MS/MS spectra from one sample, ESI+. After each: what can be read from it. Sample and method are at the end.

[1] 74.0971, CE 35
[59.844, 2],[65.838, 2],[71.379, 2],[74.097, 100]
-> Composition C4H12N+; not identified further. Possibly formed in the source. Retention time: 0.4 min.

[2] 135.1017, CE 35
[62.036, 6],[73.066, 100] C4H9O+,[74.945, 7],[82.111, 6],[89.061, 21] C4H9O2+,[94.962, 8]
-> Tentatively 2-(2-Ethoxyethoxy)ethanol, CCOCCOCCO (C6H14O3, [M+H]+). Likely class: Organooxygen compounds. Estimated probability 0.53. Retention time: 0.5 min.
Chance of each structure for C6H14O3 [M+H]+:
2-(2-Ethoxyethoxy)ethanol, CCOCCOCCO 53%
something else 47%

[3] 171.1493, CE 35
[72.045, 39] C3H6NO+,[72.081, 5] C4H10N+,[83.086, 9] C6H11+,[89.072, 46] C3H9N2O+,[100.113, 4] C6H14N+,[114.092, 4],[125.108, 100] C7H13N2+,[126.092, 6] C7H12NO+,[143.118, 8] C7H15N2O+,[153.102, 4],[171.150, 34] C9H19N2O+ (precursor)
-> Likely formula C9H18N2O ([M+H]+, ion C9H19N2O+). Estimated probability 0.80. The spectrum may be mixed. Retention time: 0.5 min.

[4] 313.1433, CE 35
[84.996, 5],[91.055, 100] C7H7+,[91.129, 4],[97.066, 4],[126.025, 4],[149.024, 33] C8H5O3+,[193.135, 15]
-> Likely Benzyl butyl phthalate, CCCCOC(=O)c1ccccc1C(=O)OCc1ccccc1 or a close isomer (C19H20O4, [M+H]+). Likely class: Benzene and substituted derivatives. Estimated probability 0.85. Retention time: 0.6 min.
Chance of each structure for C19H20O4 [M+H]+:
Benzyl butyl phthalate, CCCCOC(=O)c1ccccc1C(=O)OCc1ccccc1 85%
something else 15%

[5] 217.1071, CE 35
[57.035, 10] C3H5O+,[83.050, 20] C5H7O+,[101.061, 16] C5H9O2+,[111.045, 89] C6H7O2+,[113.061, 11] C6H9O2+,[127.077, 10] C7H11O2+,[129.056, 23] C6H9O3+,[155.071, 100] C8H11O3+,[173.082, 53] C8H13O4+,[174.067, 13],[197.123, 11],[217.108, 19] C10H17O5+ (precursor)
-> Tentatively Lactone G (AA-DEG), O=C1CCCCC(=O)OCCOCCO1 or a related isomer (C10H16O5, [M+H]+). Estimated probability 0.61. Retention time: 0.6 min.
Chance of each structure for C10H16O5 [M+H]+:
Lactone G (AA-DEG), O=C1CCCCC(=O)OCCOCCO1 30%
something else 70%

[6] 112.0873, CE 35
[68.050, 4],[95.061, 100] C5H7N2+
-> Likely formula C5H9N3 ([M+H]+, ion C5H10N3+). Estimated probability 0.86. Retention time: 0.6 min.
Chance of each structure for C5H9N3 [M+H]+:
Betazole, NCCc1ccn[nH]1 11%
Histamine, NCCc1c[nH]cn1 5%
something else 84%

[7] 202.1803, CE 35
[62.061, 16] C2H8NO+,[74.016, 6],[102.092, 74] C5H12NO+,[119.998, 6],[202.181, 100] C11H24NO2+ (precursor)
-> Likely 4-Hydroxy-1-(2-hydroxyethyl)-2,2,6,6-tetramethylpiperidine, CC1(C)CC(O)CC(C)(C)N1CCO (C11H23NO2, [M+H]+). Estimated probability 0.81. Retention time: 0.6 min.
Chance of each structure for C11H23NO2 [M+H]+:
4-Hydroxy-1-(2-hydroxyethyl)-2,2,6,6-tetramethylpiperidine, CC1(C)CC(O)CC(C)(C)N1CCO 81%
something else 19%

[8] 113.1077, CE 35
[70.066, 85] C4H8N+,[95.003, 15],[95.062, 64],[96.065, 43],[96.082, 100] C6H10N+,[113.108, 56] C6H13N2+ (precursor)
-> Likely formula C6H12N2 ([M+H]+, ion C6H13N2+). Estimated probability 0.73. Retention time: 0.7 min.

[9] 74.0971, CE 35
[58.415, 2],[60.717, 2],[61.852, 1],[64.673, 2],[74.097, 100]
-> Composition C4H12N+; not identified further. Possibly formed in the source. Retention time: 1.1 min.

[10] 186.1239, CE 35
[107.086, 1],[110.061, 1] C6H8NO+,[140.118, 5] C7H14N3+,[186.124, 100] C8H16N3O2+ (precursor)
-> Best ion formula, uncertain: C8H16N3O2+. Estimated probability 0.73. Retention time: 1.2 min.

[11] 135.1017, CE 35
[73.066, 100] C4H9O+,[75.971, 4],[79.055, 4],[87.056, 10],[89.061, 19] C4H9O2+,[91.076, 4],[114.092, 4],[117.067, 11]
-> Tentatively 2-(2-Ethoxyethoxy)ethanol, CCOCCOCCO or a related isomer (C6H14O3, [M+H]+). Likely class: Organooxygen compounds. Estimated probability 0.52. Retention time: 1.2 min.
Chance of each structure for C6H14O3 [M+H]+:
2-(2-Ethoxyethoxy)ethanol, CCOCCOCCO 46%
something else 54%

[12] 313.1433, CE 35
[91.055, 100] C7H7+,[149.024, 37] C8H5O3+,[193.135, 9]
-> Likely Benzyl butyl phthalate, CCCCOC(=O)c1ccccc1C(=O)OCc1ccccc1 or a close isomer (C19H20O4, [M+H]+). Likely class: Benzene and substituted derivatives. Estimated probability 0.86. Retention time: 1.3 min.
Chance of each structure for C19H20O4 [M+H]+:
Benzyl butyl phthalate, CCCCOC(=O)c1ccccc1C(=O)OCc1ccccc1 86%
something else 14%

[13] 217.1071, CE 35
[83.050, 14] C5H7O+,[97.066, 10] C6H9O+,[101.060, 17] C5H9O2+,[111.044, 57] C6H7O2+,[114.054, 8],[129.055, 18] C6H9O3+,[151.962, 7],[155.071, 100] C8H11O3+,[161.837, 7],[173.082, 39] C8H13O4+,[217.108, 10] C10H17O5+ (precursor)
-> Tentatively Lactone G (AA-DEG), O=C1CCCCC(=O)OCCOCCO1 or a related isomer (C10H16O5, [M+H]+). Estimated probability 0.60. Retention time: 1.3 min.
Chance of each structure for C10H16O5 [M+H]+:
Lactone G (AA-DEG), O=C1CCCCC(=O)OCCOCCO1 30%
something else 70%

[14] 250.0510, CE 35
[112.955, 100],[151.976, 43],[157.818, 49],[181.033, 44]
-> Reads as inorganic or metal-containing ion. Estimated probability 0.65. Retention time: 1.4 min.

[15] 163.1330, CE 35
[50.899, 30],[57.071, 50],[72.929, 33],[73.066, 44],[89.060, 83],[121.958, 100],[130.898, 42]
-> Best ion formula, uncertain: C8H19O3+. Some main peaks are unassigned, so the spectrum may be mixed. Retention time: 1.4 min.

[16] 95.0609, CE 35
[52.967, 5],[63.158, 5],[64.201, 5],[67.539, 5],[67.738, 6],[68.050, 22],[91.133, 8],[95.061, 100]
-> Composition C5H7N2+; not identified further. This scan alone may not settle the call. Retention time: 1.5 min.

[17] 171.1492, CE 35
[72.045, 34] C3H6NO+,[83.086, 8] C6H11+,[89.072, 43] C3H9N2O+,[90.056, 2],[100.113, 3],[108.081, 2],[111.081, 3],[114.092, 2],[125.108, 100] C7H13N2+,[126.091, 5] C7H12NO+,[143.118, 7] C7H15N2O+,[154.086, 3],[171.149, 37] C9H19N2O+ (precursor)
-> Likely formula C9H18N2O ([M+H]+, ion C9H19N2O+). Estimated probability 0.80. The spectrum may be mixed. Retention time: 1.5 min.

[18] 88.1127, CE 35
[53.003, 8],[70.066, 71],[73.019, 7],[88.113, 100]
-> Best ion formula, uncertain: C5H14N+. Retention time: 2.0 min.

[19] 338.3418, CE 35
[57.071, 28] C4H9+,[67.055, 24] C5H7+,[69.071, 87] C5H9+,[71.086, 39] C5H11+,[81.071, 59] C6H9+,[83.086, 100] C6H11+,[85.102, 22] C6H13+,[93.071, 28] C7H9+,[95.086, 66] C7H11+,[97.065, 31] C6H9O+,[97.102, 94] C7H13+,[100.076, 27] C5H10NO+,[107.086, 33] C8H11+,[109.102, 44] C8H13+,[111.081, 25] C7H11O+,[111.117, 41] C8H15+,[114.092, 28] C6H12NO+,[121.102, 49] C9H13+,[123.117, 18] C9H15+,[125.097, 18] C8H13O+,[135.117, 45] C10H15+,[149.133, 32] C11H17+
-> Likely formula C22H43NO ([M+H]+, ion C22H44NO+). Likely class: Fatty Acyls. Estimated probability 0.94. Retention time: 2.2 min.

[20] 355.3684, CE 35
[57.071, 34] C4H9+,[67.055, 22] C5H7+,[69.071, 81] C5H9+,[71.086, 50] C5H11+,[81.071, 70] C6H9+,[83.086, 100] C6H11+,[85.102, 25] C6H13+,[93.070, 33] C7H9+,[95.086, 83] C7H11+,[97.066, 36] C6H9O+,[97.102, 95] C7H13+,[100.077, 18] C5H10NO+,[107.086, 42] C8H11+,[109.102, 47] C8H13+,[111.081, 26] C7H11O+,[111.117, 52] C8H15+,[114.092, 35] C6H12NO+,[121.102, 46] C9H13+,[123.118, 26] C9H15+,[135.117, 53] C10H15+,[149.132, 43] C11H17+,[163.149, 24] C12H19+
-> A weak lead: FA 22:1 amide, C22H43NO, [M+NH4]+. Estimated probability 0.59. Retention time: 2.2 min.

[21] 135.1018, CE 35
[69.071, 4] C5H9+,[69.983, 2],[73.066, 100] C4H9O+,[76.072, 2],[87.056, 4],[87.081, 3],[89.060, 18] C4H9O2+,[107.087, 3],[117.067, 4],[120.958, 2]
-> Tentatively 2-(2-Ethoxyethoxy)ethanol, CCOCCOCCO or a related isomer (C6H14O3, [M+H]+). Likely class: Organooxygen compounds. Estimated probability 0.52. Retention time: 2.2 min.
Chance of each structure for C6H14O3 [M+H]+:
2-(2-Ethoxyethoxy)ethanol, CCOCCOCCO 47%
something else 53%

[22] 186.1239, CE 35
[74.906, 1],[81.070, 1] C6H9+,[86.947, 1],[95.086, 1] C7H11+,[140.119, 5] C7H14N3+,[144.185, 1],[150.100, 1],[170.967, 1],[186.124, 100] C8H16N3O2+ (precursor)
-> Composition C8H16N3O2+; not identified further. This scan alone may not settle the call. Estimated probability 0.91. Retention time: 2.2 min.

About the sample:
Organism or sample type: Mus musculus
Instrument: Thermo Q Exactive Orbitrap
Preparation in this study: Cells rinsed in ice-cold ammonium acetate, extracted with 80% methanol, dried, resuspended in water/acetonitrile; ZIC-pHILIC HILIC column, Q-Exactive, polarity switching, MS1 resolution 70,000.
Treatment: IL-2 and IL-15 stimulation
Material: primary NK cells from spleen
Dataset: Primary human and mouse NK cell metabolomics
Accession: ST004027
